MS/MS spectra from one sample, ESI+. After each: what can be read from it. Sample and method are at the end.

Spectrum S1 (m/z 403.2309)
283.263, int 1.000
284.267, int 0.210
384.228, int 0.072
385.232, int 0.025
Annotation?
Ion formula probably C20H35O8+. A better scan would help confirm this. Retention time: 31.3 min.

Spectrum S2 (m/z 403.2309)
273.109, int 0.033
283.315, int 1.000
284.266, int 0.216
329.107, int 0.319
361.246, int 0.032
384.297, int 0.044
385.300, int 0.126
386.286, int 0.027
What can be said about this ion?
Ion formula probably C20H35O8+. A better scan would help confirm this. Much of the strong signal is not assigned to this ion. Retention time: 31.3 min.

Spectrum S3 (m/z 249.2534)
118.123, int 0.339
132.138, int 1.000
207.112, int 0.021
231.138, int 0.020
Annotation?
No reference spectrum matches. No formula scored well. By mass alone: 132.138 C7H18NO+, 118.123 C6H16NO+. Retention time: 31.4 min.

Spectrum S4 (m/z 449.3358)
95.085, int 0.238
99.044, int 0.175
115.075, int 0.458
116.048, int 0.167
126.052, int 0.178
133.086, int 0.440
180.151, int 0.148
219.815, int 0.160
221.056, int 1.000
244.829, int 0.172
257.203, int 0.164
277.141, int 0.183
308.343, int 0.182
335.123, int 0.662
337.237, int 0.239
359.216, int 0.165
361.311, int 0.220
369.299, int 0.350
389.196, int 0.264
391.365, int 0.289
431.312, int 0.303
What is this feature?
Ion formula probably C26H45N2O4+. A better scan would help confirm this. Retention time: 31.4 min.

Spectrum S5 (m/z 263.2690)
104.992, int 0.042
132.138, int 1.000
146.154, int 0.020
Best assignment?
Ion formula probably C14H35N2O2+. Retention time: 31.5 min.
Peak formulas, by exact mass: 132.138 C7H18NO+

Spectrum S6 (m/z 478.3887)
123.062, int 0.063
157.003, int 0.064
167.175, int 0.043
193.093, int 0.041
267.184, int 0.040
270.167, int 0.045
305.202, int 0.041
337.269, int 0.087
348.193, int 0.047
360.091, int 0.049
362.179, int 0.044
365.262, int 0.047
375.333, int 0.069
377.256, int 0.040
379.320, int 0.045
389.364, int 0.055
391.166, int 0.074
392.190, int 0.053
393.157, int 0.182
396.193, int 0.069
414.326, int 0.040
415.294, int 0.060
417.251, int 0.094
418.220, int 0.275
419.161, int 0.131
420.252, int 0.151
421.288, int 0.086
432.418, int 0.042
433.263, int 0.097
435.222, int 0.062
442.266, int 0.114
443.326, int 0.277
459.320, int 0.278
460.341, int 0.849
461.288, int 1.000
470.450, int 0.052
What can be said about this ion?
Ion formula probably C29H52NO4+. A better scan would help confirm this. Much of the strong signal is not assigned to this ion. Retention time: 31.6 min.

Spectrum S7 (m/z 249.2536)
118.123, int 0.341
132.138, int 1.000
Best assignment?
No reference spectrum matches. No formula scored well. By mass alone: 132.138 C7H18NO+, 118.123 C6H16NO+. Retention time: 31.6 min.

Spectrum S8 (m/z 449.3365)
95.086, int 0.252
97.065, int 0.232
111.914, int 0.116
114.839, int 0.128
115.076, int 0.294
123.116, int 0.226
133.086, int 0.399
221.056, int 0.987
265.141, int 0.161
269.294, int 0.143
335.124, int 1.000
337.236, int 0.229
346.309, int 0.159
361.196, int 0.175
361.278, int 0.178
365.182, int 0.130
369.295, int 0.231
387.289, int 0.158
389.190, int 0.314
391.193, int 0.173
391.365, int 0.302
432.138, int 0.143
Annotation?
Ion formula probably C26H45N2O4+. A better scan would help confirm this. Retention time: 31.6 min.

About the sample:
Mass spectrometer: LTQ Velos ETD
Method: LC-MS/MS lipidomics positive mode
Run type: blank
Study: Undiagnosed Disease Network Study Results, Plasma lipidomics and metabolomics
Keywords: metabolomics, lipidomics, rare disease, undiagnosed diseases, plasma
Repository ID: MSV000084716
